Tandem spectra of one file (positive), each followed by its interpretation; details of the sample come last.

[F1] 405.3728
405.3731:100 C27H49O2+ precursor
111.0442:18 C6H7O2+
85.1014:16 C6H13+
99.1169:1 C7H15+
Interpretation: C27H49O2+; most likely C27H48O2 as [M+H]+. No structure assigned. Observed at 9.3 min.
Chance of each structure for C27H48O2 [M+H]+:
  4-henicosoxyphenol, CCCCCCCCCCCCCCCCCCCCCOc1ccc(O)cc1: 17%
  3-henicosoxyphenol, CCCCCCCCCCCCCCCCCCCCCOc1cccc(O)c1: 5%
  not listed: 78%

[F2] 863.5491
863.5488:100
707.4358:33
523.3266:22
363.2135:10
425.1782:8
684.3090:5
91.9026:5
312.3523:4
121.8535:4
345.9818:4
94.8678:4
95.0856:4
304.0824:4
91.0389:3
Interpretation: By mass alone: 95.0856 C7H11+, 91.0389 C3H7O3+. No formula scored well. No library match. Observed at 9.3 min.

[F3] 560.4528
381.3728:100 C25H49O2+
87.0442:58 C4H7O2+
81.0701:35 C6H9+
95.0856:31 C7H11+
363.3635:27 C25H47O+
121.1012:26 C9H13+
97.1013:21 C7H13+
135.1167:21 C10H15+
109.1015:20 C8H13+
345.3501:18
83.0859:17 C6H11+
93.0700:14 C7H9+
107.0857:13 C8H11+
123.1169:12 C9H15+
83.0494:12 C5H7O+
149.1326:10 C11H17+
79.0545:10 C6H7+
111.1166:7 C8H15+
137.1327:7 C10H17+
85.1013:6 C6H13+
97.0652:5 C6H9O+
560.4534:5 C31H62NO7+ precursor
111.0806:4
554.0494:4
100.1161:4
85.0291:3
Interpretation: C31H62NO7+; most likely C31H58O7 as [M+NH4]+. No structure assigned. Observed at 9.3 min.

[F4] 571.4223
115.0868:100 C5H11N2O+
379.3324:40 C23H43N2O2+
397.3448:17 C26H43N3+•
361.3223:7 C23H41N2O+
141.0662:5 C6H9N2O2+
97.0765:4
265.2509:3
97.1012:3
139.0199:3
Interpretation: Ion formula probably C33H55N4O4+. Observed at 9.4 min.

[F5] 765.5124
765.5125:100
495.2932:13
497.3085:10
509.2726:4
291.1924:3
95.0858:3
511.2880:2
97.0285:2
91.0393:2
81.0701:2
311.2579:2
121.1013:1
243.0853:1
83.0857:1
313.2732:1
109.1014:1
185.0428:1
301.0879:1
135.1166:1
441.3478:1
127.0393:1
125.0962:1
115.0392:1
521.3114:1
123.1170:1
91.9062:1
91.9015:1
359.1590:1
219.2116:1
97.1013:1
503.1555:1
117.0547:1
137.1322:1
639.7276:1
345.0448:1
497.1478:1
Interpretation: By mass alone: 135.1166 C10H15+, 127.0393 C6H7O3+, 125.0962 C8H13O+, 123.1170 C9H15+, 121.1013 C9H13+, 115.0392 C5H7O3+, 109.1014 C8H13+, 97.0285 C5H5O2+, 95.0858 C7H11+, 91.0393 C3H7O3+, 83.0857 C6H11+, 81.0701 C6H9+. No formula scored well. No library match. Observed at 9.4 min.

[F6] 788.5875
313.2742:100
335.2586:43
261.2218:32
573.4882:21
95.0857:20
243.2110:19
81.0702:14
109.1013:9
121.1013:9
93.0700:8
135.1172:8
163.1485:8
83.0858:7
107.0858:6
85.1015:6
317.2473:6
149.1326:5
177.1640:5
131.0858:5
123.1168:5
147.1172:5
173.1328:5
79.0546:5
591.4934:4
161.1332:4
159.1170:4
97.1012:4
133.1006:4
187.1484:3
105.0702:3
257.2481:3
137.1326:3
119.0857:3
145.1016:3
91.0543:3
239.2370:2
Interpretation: By mass alone: 163.1485 C12H19+, 149.1326 C11H17+, 135.1172 C10H15+, 121.1013 C9H13+, 109.1013 C8H13+, 107.0858 C8H11+, 95.0857 C7H11+, 93.0700 C7H9+, 85.1015 C6H13+, 83.0858 C6H11+, 81.0702 C6H9+. No formula scored well. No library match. Observed at 9.4 min.

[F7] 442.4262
424.4156:100 C27H54NO2+
364.3943:33 C25H50N+
382.4049:18 C25H52NO+
406.4041:15 C27H52NO+
81.0701:13 C6H9+
95.0855:10 C7H11+
109.1014:7 C8H13+
97.1012:5 C7H13+
83.0859:5 C6H11+
352.3958:4
123.1170:4
111.1172:3
80.9480:2
237.9328:2
429.9499:2
401.2968:2
Interpretation: Likely the lipid Cer 27:0;O2 (C27H55NO3, [M+H]+). Observed at 9.5 min.

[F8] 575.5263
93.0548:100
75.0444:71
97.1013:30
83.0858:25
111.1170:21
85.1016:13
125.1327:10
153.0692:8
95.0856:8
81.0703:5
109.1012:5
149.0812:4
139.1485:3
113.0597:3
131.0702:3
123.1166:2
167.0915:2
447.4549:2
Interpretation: By mass alone: 125.1327 C9H17+, 111.1170 C8H15+, 109.1012 C8H13+, 97.1013 C7H13+, 95.0856 C7H11+, 93.0548 C3H9O3+, 85.1016 C6H13+, 83.0858 C6H11+, 81.0703 C6H9+, 75.0444 C3H7O2+. Candidate ion formulas, none certain: C34H71O6+ (93% of fragment height). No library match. Observed at 9.5 min.

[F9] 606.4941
97.1013:100 C7H13+
339.3625:88 C23H47O+
83.0859:51 C6H11+
111.1171:51 C8H15+
85.1014:26 C6H13+
125.1324:26 C9H17+
85.0285:19 C4H5O2+
81.0702:13 C6H9+
121.1007:10 C9H13+
95.0858:10 C7H11+
345.3517:10 C25H45+
135.1171:9 C10H15+
97.0286:9 C5H5O2+
339.3993:8 C24H51+
109.1014:7 C8H13+
170.0800:6
379.9564:6
93.0700:5 C7H9+
314.0522:5
96.9192:5
137.9463:4
Interpretation: Ion formula probably C34H64N5O4+. Observed at 9.6 min.

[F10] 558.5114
522.4886:100 C33H64NO3+
250.2533:94 C17H32N+
540.4999:54 C33H66NO4+
280.0797:43
268.2637:37 C17H34NO+
286.2766:20
238.2536:19 C16H32N+
93.0700:13 C7H9+
121.1015:12 C9H13+
81.0701:12 C6H9+
95.0856:11 C7H11+
90.0552:10 C3H8NO2+
504.4788:9 C33H62NO2+
97.1014:8 C7H13+
83.0859:8 C6H11+
272.2590:8 C16H34NO2+
324.2911:7
248.0535:7
109.1017:6 C8H13+
79.0546:6 C6H7+
88.0763:5 C4H10NO+
497.2764:5
236.2354:5
233.2765:4
82.0652:4 C5H8N+
Interpretation: Ion formula probably C33H68NO5+. A better scan would help confirm this. Observed at 9.6 min.

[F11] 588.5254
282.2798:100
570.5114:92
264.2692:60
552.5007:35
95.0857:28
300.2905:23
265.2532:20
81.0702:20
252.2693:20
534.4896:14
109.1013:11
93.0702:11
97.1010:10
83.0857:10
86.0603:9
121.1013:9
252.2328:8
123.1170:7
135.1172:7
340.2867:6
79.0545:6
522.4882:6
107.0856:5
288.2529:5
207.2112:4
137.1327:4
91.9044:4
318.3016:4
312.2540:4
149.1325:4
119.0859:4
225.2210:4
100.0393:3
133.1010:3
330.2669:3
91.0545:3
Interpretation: By mass alone: 135.1172 C10H15+, 123.1170 C9H15+, 121.1013 C9H13+, 109.1013 C8H13+, 107.0856 C8H11+, 97.1010 C7H13+, 95.0857 C7H11+, 93.0702 C7H9+, 86.0603 C4H8NO+, 83.0857 C6H11+, 81.0702 C6H9+, 79.0545 C6H7+. No formula scored well. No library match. Observed at 9.6 min.

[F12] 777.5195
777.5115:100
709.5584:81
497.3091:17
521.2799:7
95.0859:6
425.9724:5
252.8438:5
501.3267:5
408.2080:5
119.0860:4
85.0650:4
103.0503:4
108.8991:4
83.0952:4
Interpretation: By mass alone: 119.0860 C9H11+, 95.0859 C7H11+, 85.0650 C5H9O+. No formula scored well. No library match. Observed at 9.7 min.

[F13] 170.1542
128.1435:100 C8H18N+
170.1542:78 C10H20NO+ precursor
111.1170:19 C8H15+
152.0709:4
124.0757:3
Interpretation: C10H20NO+; most likely C10H19NO as [M+H]+. No structure assigned. Observed at 9.7 min.
Chance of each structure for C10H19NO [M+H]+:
  N-oct-7-enylacetamide, C=CCCCCCCNC(C)=O: 12%
  not listed: 88%

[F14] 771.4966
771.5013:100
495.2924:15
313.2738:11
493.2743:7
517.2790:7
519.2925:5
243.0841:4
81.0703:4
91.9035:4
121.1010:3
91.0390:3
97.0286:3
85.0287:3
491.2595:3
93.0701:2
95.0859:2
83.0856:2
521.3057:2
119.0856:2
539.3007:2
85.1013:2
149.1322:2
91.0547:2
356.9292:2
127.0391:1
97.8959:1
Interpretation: By mass alone: 149.1322 C11H17+, 127.0391 C6H7O3+, 121.1010 C9H13+, 119.0856 C9H11+, 97.0286 C5H5O2+, 95.0859 C7H11+, 93.0701 C7H9+, 91.0547 C7H7+, 91.0390 C3H7O3+, 85.1013 C6H13+, 85.0287 C4H5O2+, 83.0856 C6H11+, 81.0703 C6H9+. No formula scored well. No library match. Observed at 9.7 min.

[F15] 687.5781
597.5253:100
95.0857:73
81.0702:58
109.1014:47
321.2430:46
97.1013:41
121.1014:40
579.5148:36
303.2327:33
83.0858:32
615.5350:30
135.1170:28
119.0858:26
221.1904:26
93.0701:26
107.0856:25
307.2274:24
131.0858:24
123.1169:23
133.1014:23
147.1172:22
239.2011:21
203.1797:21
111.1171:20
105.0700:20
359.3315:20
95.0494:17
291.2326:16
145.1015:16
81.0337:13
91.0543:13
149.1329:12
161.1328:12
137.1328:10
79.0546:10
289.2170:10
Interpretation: Candidate ion formulas, none certain: C40H79O8+ (95% of fragment height). If right, neutral C40H78O8, [M+H]+. Under C40H79O8+: assigned ions: 615.5350 C40H71O4+, 597.5253 C40H69O3+, 359.3315 C25H43O+, 321.2430 C20H33O3+, 307.2274 C19H31O3+, 303.2327 C20H31O2+, 291.2326 C19H31O2+, 289.2170 C19H29O2+, 239.2011 C15H27O2+, 221.1904 C15H25O+, 203.1797 C15H23+, 161.1328 C12H17+, 149.1329 C11H17+, 147.1172 C11H15+, 145.1015 C11H13+, 137.1328 C10H17+, 135.1170 C10H15+, 133.1014 C10H13+, 131.0858 C10H11+, 123.1169 C9H15+, 121.1014 C9H13+, 119.0858 C9H11+, 111.1171 C8H15+, 109.1014 C8H13+, 107.0856 C8H11+, 105.0700 C8H9+, 97.1013 C7H13+, 95.0857 C7H11+, 95.0494 C6H7O+, 93.0701 C7H9+, 91.0543 C7H7+, 83.0858 C6H11+, 81.0702 C6H9+, 81.0337 C5H5O+, 79.0546 C6H7+. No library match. Observed at 9.7 min.

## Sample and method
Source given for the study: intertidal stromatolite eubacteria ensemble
MS platform: Q Exactive
Preparation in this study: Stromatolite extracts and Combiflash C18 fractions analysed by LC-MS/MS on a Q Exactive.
Setting: intertidal pool
Project: South African Stromatolites 03/18 Scoenmakerskop
